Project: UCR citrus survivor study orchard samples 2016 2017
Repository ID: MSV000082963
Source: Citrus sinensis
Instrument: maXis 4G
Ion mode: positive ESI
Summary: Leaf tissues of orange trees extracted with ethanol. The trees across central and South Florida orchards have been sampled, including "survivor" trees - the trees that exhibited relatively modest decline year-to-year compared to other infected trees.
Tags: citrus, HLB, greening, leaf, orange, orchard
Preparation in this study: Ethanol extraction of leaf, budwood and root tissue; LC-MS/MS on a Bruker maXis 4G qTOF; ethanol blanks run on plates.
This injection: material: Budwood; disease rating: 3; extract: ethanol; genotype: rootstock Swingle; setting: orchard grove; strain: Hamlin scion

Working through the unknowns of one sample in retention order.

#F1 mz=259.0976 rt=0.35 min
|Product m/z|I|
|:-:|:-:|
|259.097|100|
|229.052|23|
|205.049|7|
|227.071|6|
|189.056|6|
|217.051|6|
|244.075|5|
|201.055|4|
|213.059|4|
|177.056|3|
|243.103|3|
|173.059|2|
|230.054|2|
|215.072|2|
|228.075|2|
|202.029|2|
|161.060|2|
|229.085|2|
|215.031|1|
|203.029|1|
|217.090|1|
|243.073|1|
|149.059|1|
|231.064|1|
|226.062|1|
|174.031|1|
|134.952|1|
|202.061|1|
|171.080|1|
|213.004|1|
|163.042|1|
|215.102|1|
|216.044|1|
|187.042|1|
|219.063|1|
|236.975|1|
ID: Likely formula C15H14O4 ([M+H]+, ion C15H15O4+).
Peak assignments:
- m/z 149.059 C9H9O2+
- m/z 161.060 C10H9O2+ loss of C5H6O2
- m/z 171.080 C12H11O+ loss of C3H4O3
- m/z 173.059 C11H9O2+ loss of C4H6O2
- m/z 177.056 C10H9O3+ loss of C5H6O
- m/z 189.056 C11H9O3+ loss of C4H6O
- m/z 201.055 C12H9O3+ loss of C3H6O
- m/z 205.049 C11H9O4+ loss of C4H6
- m/z 217.051 C12H9O4+ loss of C3H6
- m/z 227.071 C14H11O3+ loss of CH4O
- m/z 229.085 C14H13O3+ loss of CH2O
- m/z 231.064 C13H11O4+ loss of C2H4
- m/z 259.097 precursor
Possible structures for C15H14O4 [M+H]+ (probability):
- Xanthoxyletin, COc1c2c(cc3oc(=O)ccc13)OC(C)(C)C=C2, p=0.24
- 5-Methoxyseselin, COc1cc2c(c3oc(=O)ccc13)C=CC(C)(C)O2, p=0.07
- other, p=0.69

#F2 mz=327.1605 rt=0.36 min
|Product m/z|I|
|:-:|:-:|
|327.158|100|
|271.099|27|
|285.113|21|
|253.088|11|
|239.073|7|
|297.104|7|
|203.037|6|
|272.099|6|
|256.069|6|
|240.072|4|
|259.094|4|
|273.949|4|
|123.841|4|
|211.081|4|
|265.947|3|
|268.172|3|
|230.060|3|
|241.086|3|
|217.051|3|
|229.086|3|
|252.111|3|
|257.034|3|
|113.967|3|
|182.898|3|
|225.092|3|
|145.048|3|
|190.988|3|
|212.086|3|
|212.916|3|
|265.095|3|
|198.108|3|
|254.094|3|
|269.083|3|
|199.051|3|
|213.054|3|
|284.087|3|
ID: Ion formula probably C20H23O4+.

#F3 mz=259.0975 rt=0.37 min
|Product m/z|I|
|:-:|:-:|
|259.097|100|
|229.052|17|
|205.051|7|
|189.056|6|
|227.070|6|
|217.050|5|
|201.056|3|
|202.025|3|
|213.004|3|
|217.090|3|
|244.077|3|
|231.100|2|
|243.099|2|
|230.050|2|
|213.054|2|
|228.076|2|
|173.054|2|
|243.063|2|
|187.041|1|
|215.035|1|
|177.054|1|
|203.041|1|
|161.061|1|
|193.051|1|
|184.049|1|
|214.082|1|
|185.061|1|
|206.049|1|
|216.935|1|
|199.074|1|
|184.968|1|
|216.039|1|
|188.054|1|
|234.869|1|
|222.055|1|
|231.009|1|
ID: Likely formula C15H14O4 ([M+H]+, ion C15H15O4+).

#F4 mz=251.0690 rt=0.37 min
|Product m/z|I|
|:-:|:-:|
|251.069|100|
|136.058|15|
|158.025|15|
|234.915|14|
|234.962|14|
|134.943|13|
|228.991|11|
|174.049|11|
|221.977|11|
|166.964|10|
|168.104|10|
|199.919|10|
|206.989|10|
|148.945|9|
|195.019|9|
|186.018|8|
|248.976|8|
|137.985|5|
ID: Composition C14H12NaO3+; not identified further. Another ion of the same compound would help confirm this. Some main peaks are unassigned, so the spectrum may be mixed.

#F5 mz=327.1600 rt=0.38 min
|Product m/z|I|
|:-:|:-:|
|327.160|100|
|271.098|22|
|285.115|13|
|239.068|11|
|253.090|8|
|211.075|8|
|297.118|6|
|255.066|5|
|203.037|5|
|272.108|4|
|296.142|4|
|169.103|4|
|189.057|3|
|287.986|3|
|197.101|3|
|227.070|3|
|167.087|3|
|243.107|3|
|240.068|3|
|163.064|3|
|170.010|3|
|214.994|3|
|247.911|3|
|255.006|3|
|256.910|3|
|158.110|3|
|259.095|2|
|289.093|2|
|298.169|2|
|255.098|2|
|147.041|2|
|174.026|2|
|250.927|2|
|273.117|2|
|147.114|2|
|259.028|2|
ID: Ion formula probably C20H23O4+.

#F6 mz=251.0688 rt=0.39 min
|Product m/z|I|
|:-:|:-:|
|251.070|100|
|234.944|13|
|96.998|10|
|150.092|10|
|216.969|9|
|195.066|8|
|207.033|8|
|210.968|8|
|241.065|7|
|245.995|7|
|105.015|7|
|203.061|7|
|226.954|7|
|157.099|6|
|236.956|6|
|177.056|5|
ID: Composition C14H12NaO3+; not identified further. Another ion of the same compound would help confirm this.

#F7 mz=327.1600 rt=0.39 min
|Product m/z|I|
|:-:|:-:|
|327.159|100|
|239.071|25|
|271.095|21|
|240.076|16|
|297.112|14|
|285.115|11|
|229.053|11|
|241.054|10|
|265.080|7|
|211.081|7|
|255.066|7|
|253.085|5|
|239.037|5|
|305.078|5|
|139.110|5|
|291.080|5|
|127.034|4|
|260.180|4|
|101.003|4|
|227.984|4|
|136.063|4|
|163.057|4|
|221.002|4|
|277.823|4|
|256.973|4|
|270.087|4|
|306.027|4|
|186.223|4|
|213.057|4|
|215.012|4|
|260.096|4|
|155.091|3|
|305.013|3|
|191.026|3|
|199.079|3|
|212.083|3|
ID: Likely formula C20H22O4 ([M+H]+, ion C20H23O4+).

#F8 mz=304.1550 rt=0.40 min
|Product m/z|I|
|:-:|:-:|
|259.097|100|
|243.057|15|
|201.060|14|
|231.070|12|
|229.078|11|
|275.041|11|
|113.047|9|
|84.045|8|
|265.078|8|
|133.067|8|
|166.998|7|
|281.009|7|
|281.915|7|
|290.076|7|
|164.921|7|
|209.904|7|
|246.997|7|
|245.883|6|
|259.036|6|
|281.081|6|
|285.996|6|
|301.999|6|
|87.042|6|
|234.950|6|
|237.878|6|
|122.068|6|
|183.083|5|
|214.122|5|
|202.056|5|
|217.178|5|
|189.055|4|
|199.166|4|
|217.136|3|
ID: Ion formula probably C17H22NO4+. A better scan would help confirm this.
Peak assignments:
- m/z 84.045 C4H6NO+
- m/z 189.055 C11H9O3+
- m/z 214.122 C14H16NO+ loss of C3H6O3
- m/z 259.097 C15H15O4+ loss of C2H7N

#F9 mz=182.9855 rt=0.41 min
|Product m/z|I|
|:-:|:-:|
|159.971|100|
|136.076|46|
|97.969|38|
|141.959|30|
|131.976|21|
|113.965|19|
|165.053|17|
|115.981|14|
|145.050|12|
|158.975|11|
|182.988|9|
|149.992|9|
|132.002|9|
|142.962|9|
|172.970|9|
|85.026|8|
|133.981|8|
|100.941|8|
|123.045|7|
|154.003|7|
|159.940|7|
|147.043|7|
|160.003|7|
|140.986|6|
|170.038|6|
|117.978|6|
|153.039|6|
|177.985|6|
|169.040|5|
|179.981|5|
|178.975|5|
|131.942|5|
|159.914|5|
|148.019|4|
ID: Reads as inorganic or metal-containing ion.

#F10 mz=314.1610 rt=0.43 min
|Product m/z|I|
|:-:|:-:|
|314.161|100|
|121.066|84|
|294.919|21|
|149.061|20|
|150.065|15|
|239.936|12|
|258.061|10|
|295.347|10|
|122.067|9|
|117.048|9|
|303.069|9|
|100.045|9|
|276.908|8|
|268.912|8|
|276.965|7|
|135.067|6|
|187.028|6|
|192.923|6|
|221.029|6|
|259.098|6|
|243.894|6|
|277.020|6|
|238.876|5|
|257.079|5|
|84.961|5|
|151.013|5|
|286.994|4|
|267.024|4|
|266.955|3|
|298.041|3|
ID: Composition C15H24NO6+; not identified further. A better scan would help confirm this.

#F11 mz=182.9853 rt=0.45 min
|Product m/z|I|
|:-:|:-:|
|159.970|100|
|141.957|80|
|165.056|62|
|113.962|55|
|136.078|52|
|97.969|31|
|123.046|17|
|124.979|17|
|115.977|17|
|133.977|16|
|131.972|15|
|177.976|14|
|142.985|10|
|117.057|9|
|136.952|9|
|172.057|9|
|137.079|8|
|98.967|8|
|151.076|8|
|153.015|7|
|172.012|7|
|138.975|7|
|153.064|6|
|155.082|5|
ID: Reads as inorganic or metal-containing ion.

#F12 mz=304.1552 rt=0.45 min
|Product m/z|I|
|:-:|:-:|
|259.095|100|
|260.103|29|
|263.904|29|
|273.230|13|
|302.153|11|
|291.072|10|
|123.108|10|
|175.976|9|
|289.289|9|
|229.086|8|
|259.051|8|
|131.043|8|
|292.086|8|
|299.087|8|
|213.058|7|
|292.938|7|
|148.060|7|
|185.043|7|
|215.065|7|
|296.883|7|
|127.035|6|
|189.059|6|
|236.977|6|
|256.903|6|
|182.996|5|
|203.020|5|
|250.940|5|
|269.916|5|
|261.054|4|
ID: Composition C17H22NO4+; not identified further. A better scan would help confirm this.
Peak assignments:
- m/z 148.060 C5H10NO4+
- m/z 229.086 C14H13O3+ loss of C3H9NO
- m/z 259.095 C15H15O4+ loss of C2H7N

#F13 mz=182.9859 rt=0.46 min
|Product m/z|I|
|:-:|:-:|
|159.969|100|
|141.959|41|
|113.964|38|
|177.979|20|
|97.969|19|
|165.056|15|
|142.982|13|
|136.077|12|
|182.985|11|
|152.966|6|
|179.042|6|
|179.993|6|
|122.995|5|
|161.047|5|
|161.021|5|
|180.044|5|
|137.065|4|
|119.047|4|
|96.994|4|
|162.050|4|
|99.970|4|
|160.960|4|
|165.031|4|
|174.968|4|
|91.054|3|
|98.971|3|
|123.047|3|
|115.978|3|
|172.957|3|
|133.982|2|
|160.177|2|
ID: Reads as inorganic or metal-containing ion.

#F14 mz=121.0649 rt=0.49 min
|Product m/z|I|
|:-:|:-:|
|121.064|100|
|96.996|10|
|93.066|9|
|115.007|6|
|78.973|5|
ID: Ion formula probably C8H9O+. Possibly formed in the source.

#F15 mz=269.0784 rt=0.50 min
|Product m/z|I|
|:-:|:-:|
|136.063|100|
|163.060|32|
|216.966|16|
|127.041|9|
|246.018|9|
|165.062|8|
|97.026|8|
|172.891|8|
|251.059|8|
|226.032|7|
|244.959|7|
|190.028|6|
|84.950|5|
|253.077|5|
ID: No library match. No confident formula.
